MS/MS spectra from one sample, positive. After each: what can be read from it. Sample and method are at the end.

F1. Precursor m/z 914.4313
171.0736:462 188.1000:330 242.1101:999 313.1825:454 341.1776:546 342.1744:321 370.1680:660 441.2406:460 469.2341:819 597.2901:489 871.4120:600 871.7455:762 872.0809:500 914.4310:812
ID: Best ion formula, uncertain: C36H68N9O14S2+. Another ion of the same compound would help confirm this. It comes off at 169 s.

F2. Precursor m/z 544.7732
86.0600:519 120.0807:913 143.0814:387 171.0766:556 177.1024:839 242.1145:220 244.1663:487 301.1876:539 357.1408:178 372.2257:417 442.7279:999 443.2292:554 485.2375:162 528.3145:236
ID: Fragments with one fitting formula: 86.0600 C4H8NO+. It comes off at 177 s.

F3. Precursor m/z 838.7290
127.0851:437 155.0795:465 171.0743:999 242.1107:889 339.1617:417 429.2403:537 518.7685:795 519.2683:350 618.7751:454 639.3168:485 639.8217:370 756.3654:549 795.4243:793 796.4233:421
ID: Not annotated. It comes off at 167 s.

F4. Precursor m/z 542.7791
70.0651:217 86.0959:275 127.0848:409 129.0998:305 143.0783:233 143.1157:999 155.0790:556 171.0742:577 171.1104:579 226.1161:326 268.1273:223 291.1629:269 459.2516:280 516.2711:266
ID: Fragments with one fitting formula: 86.0959 C5H12N+, 70.0651 C4H8N+. It comes off at 166 s.

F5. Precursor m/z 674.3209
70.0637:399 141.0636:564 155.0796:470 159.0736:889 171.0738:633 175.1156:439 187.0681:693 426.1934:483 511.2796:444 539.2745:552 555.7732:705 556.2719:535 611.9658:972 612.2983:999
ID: Fragments with one fitting formula: 70.0637 C4H8N+. It comes off at 169 s.

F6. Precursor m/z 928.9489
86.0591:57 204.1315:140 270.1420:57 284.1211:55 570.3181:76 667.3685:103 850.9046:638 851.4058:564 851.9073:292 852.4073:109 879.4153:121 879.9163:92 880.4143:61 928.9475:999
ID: Mass differences fit C6H6 to 850.9046. Fragments with one fitting formula: 86.0591 C4H8NO+. It comes off at 168 s.

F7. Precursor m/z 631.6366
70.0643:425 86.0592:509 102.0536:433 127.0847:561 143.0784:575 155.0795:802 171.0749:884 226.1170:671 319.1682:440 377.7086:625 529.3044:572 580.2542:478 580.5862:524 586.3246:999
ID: Fragments with one fitting formula: 102.0536 C4H8NO2+, 86.0592 C4H8NO+, 70.0643 C4H8N+. It comes off at 167 s.

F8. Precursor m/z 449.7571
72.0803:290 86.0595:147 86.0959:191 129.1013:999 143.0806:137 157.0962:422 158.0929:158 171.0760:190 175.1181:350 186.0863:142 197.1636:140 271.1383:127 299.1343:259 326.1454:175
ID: Fragments with one fitting formula: 86.0959 C5H12N+, 86.0595 C4H8NO+, 72.0803 C4H10N+. It comes off at 173 s.

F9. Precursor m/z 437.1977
70.0647:66[C4H8N+] 86.0951:50[C5H12N+] 110.0685:53 116.0693:113 120.0782:70 122.0584:66 127.0839:44 129.1010:51[C6H13N2O+] 155.0786:73 171.0742:94 195.0741:979 196.0771:139 223.0680:999[C5H11N4O6+] 224.0718:159
ID: Best ion formula, uncertain: C20H29N4O7+. It comes off at 168 s.

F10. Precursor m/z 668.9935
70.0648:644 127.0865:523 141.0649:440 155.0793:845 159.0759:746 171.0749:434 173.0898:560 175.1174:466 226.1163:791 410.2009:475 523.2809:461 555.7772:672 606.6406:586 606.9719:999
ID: Fragments with one fitting formula: 70.0648 C4H8N+. It comes off at 172 s.

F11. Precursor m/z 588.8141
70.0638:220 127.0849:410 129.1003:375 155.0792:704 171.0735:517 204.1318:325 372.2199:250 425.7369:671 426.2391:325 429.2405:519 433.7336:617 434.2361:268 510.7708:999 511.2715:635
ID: Fragments with one fitting formula: 70.0638 C4H8N+. It comes off at 171 s.

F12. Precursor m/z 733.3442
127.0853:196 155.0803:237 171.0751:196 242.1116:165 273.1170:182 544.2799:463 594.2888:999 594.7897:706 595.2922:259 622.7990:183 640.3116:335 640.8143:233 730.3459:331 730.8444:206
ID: Unassigned. It comes off at 172 s.

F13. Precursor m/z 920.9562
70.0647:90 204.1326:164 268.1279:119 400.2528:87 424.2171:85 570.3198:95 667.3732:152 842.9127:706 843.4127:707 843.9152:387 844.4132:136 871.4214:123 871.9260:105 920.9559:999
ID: Mass differences fit C6H6 to 842.9127. Fragments with one fitting formula: 70.0647 C4H8N+. It comes off at 172 s.

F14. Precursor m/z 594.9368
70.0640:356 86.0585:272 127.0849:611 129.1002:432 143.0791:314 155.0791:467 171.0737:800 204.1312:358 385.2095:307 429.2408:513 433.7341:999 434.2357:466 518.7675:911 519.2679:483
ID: Fragments with one fitting formula: 86.0585 C4H8NO+, 70.0640 C4H8N+. It comes off at 167 s.

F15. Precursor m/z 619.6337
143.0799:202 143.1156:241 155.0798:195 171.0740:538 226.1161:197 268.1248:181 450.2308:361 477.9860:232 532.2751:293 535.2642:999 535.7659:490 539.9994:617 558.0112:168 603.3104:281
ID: Unknown. It comes off at 170 s.

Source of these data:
Organism: Acinonyx jubatus
MS platform: maXis
Method: C18 positive ESI maXis
Material: feces
Time: Day 4
Health: unhealthy
Dataset: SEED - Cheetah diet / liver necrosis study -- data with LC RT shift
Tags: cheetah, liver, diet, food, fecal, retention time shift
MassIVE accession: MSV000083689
